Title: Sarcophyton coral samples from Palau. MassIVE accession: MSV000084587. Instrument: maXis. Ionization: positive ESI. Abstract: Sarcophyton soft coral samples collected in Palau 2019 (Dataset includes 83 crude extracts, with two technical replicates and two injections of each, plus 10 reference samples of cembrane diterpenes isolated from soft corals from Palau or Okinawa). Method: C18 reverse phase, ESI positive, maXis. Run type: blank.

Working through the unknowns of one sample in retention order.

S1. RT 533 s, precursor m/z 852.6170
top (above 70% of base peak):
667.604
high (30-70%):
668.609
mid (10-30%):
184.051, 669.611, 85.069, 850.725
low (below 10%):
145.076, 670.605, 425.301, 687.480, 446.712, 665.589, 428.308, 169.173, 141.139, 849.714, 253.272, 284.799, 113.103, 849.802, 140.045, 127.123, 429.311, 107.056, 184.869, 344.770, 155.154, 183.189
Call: Ion formula probably C48H87NO9P+.
Annotated peaks: 667.604 = C45H79O3+

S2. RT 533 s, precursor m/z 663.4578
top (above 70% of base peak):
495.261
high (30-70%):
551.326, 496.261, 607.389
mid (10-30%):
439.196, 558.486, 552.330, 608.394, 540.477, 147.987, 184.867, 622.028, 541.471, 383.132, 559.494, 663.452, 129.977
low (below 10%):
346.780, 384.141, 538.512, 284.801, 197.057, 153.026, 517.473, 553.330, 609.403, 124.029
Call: Ion formula probably C42H64O4P+. This scan alone may not settle the call. Some main peaks are unassigned, so the spectrum may be mixed.

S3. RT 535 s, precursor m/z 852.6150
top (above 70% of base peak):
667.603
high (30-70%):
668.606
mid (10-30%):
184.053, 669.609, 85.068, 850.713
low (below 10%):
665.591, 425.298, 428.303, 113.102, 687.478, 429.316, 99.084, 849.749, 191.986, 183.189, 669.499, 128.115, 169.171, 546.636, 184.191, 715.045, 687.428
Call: Ion formula probably C48H87NO9P+.
Annotated peaks: 667.603 = C45H79O3+; 429.316 = C31H41O+

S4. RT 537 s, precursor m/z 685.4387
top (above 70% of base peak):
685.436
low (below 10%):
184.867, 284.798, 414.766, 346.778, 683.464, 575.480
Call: Ion formula probably C42H63NaO4P+. This ion alone may not settle the call.

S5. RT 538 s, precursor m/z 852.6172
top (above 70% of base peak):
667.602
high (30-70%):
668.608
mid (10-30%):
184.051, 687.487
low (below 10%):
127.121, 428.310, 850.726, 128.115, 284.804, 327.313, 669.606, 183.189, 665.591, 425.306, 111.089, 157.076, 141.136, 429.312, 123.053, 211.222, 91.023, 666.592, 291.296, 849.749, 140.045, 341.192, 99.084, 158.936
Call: Ion formula probably C48H87NO9P+.
Annotated peaks: 667.602 = C45H79O3+; 429.312 = C24H46O4P+; 425.306 = C28H41O3+; 184.051 = C12H8O2+•

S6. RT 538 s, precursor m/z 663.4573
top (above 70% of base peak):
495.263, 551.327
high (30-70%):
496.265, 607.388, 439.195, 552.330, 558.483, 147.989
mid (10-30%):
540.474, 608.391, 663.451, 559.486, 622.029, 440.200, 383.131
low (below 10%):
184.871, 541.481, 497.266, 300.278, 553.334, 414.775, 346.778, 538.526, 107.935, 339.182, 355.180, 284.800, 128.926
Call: Ion formula C42H64O4P+; adduct and structure open. This scan alone may not settle the call.

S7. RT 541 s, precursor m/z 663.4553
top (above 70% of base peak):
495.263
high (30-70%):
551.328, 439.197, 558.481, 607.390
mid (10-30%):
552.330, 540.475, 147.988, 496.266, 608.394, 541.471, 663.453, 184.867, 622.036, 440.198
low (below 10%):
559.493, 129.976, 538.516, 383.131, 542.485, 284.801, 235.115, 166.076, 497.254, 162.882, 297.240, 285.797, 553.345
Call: Ion formula C42H64O4P+; adduct and structure open.

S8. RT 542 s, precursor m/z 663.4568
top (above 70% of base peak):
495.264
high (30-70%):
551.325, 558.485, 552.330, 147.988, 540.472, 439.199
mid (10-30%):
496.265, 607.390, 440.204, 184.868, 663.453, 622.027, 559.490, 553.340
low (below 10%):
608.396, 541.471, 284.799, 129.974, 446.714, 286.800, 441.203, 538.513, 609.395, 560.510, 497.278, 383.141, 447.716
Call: Ion formula C42H64O4P+; adduct and structure open. This scan alone may not settle the call.

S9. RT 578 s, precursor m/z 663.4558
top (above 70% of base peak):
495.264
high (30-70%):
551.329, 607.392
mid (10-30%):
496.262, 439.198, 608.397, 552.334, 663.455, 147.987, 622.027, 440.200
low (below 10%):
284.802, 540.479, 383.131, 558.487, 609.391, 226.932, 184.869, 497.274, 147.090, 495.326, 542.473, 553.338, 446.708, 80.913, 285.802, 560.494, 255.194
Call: [M+H]+ of C42H63O4P, probably Tris(2,4-di-tert-butylphenyl)phosphate, CC(C)(C)c1ccc(OP(=O)(Oc2ccc(C(C)(C)C)cc2C(C)(C)C)Oc2ccc(C(C)(C)C)cc2C(C)(C)C)c(C(C)(C)C)c1.

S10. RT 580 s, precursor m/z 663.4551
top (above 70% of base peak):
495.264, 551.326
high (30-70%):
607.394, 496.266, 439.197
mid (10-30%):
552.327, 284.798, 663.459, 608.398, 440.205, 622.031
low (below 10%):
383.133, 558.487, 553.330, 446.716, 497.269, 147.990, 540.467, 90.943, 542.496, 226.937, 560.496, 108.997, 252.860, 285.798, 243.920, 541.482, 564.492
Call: [M+H]+ of C42H63O4P, probably Tris(2,4-di-tert-butylphenyl)phosphate, CC(C)(C)c1ccc(OP(=O)(Oc2ccc(C(C)(C)C)cc2C(C)(C)C)Oc2ccc(C(C)(C)C)cc2C(C)(C)C)c(C(C)(C)C)c1.

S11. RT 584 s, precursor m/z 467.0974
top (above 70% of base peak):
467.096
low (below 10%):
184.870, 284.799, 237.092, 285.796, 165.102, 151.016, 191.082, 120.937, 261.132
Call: Reads as inorganic or metal-containing ion. This scan alone may not settle the call.

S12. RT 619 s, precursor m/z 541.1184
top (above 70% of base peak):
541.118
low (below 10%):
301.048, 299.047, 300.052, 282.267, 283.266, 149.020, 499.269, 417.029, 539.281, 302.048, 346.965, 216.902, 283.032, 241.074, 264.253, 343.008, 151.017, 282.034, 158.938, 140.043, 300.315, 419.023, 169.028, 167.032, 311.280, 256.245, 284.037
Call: Candidate ion formulas, none certain: C17H26N4O14P+ (61% of fragment height).

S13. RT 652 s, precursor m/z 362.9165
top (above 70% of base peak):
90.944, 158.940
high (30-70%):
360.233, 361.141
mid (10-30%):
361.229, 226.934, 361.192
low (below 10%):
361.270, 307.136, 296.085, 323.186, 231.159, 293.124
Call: Reads as inorganic or metal-containing ion.

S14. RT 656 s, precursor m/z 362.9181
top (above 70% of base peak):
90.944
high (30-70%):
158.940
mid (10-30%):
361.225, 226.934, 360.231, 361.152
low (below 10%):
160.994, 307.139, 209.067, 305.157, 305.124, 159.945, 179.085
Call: Reads as inorganic or metal-containing ion.

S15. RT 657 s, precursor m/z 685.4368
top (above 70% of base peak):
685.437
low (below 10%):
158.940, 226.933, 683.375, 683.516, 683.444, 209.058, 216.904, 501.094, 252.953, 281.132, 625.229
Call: Ion formula probably C42H63NaO4P+. This ion alone may not settle the call.

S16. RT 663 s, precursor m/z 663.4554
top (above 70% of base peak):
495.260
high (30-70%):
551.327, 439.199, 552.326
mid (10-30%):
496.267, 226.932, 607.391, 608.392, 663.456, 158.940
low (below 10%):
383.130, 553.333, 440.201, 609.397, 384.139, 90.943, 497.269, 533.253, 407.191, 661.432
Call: Ion formula C42H64O4P+; adduct and structure open. This scan alone may not settle the call. Some main peaks are unassigned, so the spectrum may be mixed.

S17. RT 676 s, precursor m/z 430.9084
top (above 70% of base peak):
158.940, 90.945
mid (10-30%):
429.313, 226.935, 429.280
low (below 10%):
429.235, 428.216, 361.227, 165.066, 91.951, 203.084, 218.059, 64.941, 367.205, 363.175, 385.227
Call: Reads as inorganic or metal-containing ion. This scan alone may not settle the call.

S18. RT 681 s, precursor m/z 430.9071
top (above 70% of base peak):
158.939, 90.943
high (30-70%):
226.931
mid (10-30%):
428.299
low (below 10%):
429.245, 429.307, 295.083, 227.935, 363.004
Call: Reads as inorganic or metal-containing ion.

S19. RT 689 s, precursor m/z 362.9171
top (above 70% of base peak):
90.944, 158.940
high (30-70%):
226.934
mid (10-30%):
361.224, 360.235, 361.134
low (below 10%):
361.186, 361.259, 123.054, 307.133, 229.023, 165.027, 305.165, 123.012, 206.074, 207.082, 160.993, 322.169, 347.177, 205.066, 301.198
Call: Reads as inorganic or metal-containing ion.
